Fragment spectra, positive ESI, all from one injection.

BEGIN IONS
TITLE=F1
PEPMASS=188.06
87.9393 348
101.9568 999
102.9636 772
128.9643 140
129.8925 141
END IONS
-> Reads as inorganic or metal-containing ion. A better scan would help confirm this. Confidence 0.78. tR 1067 s.

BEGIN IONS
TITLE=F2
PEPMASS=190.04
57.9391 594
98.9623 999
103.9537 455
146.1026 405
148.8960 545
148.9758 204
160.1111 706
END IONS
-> Reads as inorganic or metal-containing ion. A better scan would help confirm this. Confidence 0.78. tR 1068 s.

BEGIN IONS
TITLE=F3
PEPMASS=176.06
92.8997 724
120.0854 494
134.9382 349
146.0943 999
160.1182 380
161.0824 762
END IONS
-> Reads as inorganic or metal-containing ion. A better scan would help confirm this. Confidence 0.78. tR 1067 s.

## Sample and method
Organism or sample type: Mus musculus
Mass spectrometer: ABI Sciex 5600 TripleTOF
Preparation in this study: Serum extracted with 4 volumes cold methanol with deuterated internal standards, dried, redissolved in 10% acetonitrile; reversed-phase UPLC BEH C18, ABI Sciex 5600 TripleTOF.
Material: serum
Treatment: none (chow diet)
Genotype: Ahr heterozygous (Ahr+/-)
Run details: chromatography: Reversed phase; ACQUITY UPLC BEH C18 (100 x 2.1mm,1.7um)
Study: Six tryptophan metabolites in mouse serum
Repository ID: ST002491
